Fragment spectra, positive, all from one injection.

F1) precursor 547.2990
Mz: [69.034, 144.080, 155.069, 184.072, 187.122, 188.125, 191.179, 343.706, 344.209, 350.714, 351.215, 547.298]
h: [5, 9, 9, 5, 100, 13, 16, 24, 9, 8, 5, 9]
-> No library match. Formula: undetermined. By mass alone: 144.080 C10H10N+, 69.034 C4H5O+. It comes off at 568 s.

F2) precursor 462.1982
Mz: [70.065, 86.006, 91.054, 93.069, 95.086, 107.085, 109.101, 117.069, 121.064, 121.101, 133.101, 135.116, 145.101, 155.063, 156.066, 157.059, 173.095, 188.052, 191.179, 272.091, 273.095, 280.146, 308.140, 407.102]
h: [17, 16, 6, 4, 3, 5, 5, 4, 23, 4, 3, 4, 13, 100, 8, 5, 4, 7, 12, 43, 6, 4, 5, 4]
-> Likely C#CCCCC(=CCl)CCC(C)C(=O)N=C(C(=O)N1CCCC1c1nccs1)C(C)C (C24H32ClN3O2S, [M+H]+). Class: Carboxylic acids and derivatives. It comes off at 553 s.
Candidates for C24H32ClN3O2S [M+H]+, with the chance of each: C#CCCCC(=CCl)CCC(C)C(=O)N=C(C(=O)N1CCCC1c1nccs1)C(C)C 0.77; none of these 0.23
Peak assignments: 70.065 C4H8N+ pyrrolinium (proline/pyrrolidine immonium); 86.006 C3H4NS+; 91.054 C7H7+; 107.085 C8H11+; 109.101 C8H13+; 121.064 C8H9O+; 135.116 C10H15+; 145.101 C11H13+; 155.063 C7H11N2S+; 173.095 C12H13O+; 188.052 C11H10NS+

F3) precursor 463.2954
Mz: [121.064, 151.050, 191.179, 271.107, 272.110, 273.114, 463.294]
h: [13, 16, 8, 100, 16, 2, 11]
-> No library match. Ranked ion formulas (unconfirmed): C29H39N2O3+, score 0.15. By mass alone: 121.064 C8H9O+. It comes off at 510 s.

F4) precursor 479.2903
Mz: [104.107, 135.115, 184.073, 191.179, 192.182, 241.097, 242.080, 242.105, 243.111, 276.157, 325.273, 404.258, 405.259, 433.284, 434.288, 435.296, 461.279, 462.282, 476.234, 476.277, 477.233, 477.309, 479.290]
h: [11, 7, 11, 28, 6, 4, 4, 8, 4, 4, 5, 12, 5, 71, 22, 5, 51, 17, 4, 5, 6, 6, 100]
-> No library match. Formula: undetermined. Mass differences fit H2O to 461.279, CH2O2 to 433.284, C2H5NO2 to 404.258. By mass alone: 104.107 C5H14NO+. Commonly read as 104.107 (choline), though other structures fit. It comes off at 551 s.

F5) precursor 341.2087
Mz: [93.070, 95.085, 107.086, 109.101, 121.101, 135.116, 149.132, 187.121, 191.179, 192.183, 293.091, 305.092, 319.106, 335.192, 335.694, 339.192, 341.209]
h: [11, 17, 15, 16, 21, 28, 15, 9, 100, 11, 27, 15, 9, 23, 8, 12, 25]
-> Ion C20H30NaO3+, likely [M+Na]+ of C20H30O3; structure open. This ion alone may not settle the call. It comes off at 549 s.
Peak assignments: 93.070 C7H9+; 95.085 C7H11+; 107.086 C8H11+; 109.101 C8H13+; 121.101 C9H13+; 135.116 C10H15+; 149.132 C11H17+; 341.209 precursor

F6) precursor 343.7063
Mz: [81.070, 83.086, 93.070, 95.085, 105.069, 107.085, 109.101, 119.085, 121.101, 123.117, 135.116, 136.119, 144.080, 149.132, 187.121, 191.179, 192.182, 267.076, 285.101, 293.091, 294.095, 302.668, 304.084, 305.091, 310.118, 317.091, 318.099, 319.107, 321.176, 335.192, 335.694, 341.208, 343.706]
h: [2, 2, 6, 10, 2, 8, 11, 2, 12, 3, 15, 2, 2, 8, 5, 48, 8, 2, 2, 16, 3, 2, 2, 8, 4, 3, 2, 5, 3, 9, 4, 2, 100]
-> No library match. Formula: undetermined. By mass alone: 135.116 C10H15+, 123.117 C9H15+, 121.101 C9H13+, 109.101 C8H13+, 107.085 C8H11+, 95.085 C7H11+, 93.070 C7H9+. It comes off at 555 s.

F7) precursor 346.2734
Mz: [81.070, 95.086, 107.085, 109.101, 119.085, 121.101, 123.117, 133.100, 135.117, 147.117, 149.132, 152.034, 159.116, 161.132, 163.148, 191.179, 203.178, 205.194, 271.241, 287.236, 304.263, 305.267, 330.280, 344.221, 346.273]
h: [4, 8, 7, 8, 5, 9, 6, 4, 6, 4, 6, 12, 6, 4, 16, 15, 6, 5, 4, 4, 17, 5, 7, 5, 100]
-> Ion C22H36NO2+, likely [M+H]+ of C22H35NO2; structure open. It comes off at 527 s.
Peak assignments: 81.070 C6H9+; 95.086 C7H11+; 107.085 C8H11+; 109.101 C8H13+; 119.085 C9H11+; 121.101 C9H13+; 123.117 C9H15+; 133.100 C10H13+; 135.117 C10H15+; 147.117 C11H15+; 149.132 C11H17+; 159.116 C12H15+; 161.132 C12H17+; 163.148 C12H19+; 203.178 C15H23+; 205.194 C15H25+; 271.241 C20H31+ (C2H5NO2 lost); 287.236 C20H31O+ (C2H5NO lost); 304.263 C20H34NO+ (C2H2O lost); 346.273 precursor

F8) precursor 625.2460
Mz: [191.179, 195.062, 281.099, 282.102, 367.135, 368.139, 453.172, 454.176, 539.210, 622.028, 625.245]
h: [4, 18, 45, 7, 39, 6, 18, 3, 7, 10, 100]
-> Tentatively CC1CC(=O)OC(C)CC(=O)OC(C)CC(=O)OC(C)CC(=O)OC(C)CC(=O)OC(C)CC(=O)OC(C)CC(=O)O1 (C28H42O14, [M+Na]+). Class: Carboxylic acids and derivatives. It comes off at 560 s.
Candidates for C28H42O14 [M+Na]+, with the chance of each: CC1CC(=O)OC(C)CC(=O)OC(C)CC(=O)OC(C)CC(=O)OC(C)CC(=O)OC(C)CC(=O)OC(C)CC(=O)O1 0.59; CCC1OC(=O)C(CC)OC(=O)C(CC)OC(=O)C(CC)OC(=O)C(CC)OC(=O)C(CC)OC(=O)C(CC)OC1=O 0.06; none of these 0.35
Peak assignments: 195.062 C8H12NaO4+; 281.099 C12H18NaO6+; 367.135 C16H24NaO8+; 625.245 precursor

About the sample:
Source: Smenospongia (sponge)
Study design: Marine sponges of many genera from several tropical locations were profiled by LC-MS/MS to study bromotyrosine alkaloids and their link to the microbiome. The design is observational, comparing sponge genera, with technical replicate injections per specimen.
Extract: dichloromethane-methanol (1:1)
Setting: Florida Keys
Material: frozen sponge tissue
Method: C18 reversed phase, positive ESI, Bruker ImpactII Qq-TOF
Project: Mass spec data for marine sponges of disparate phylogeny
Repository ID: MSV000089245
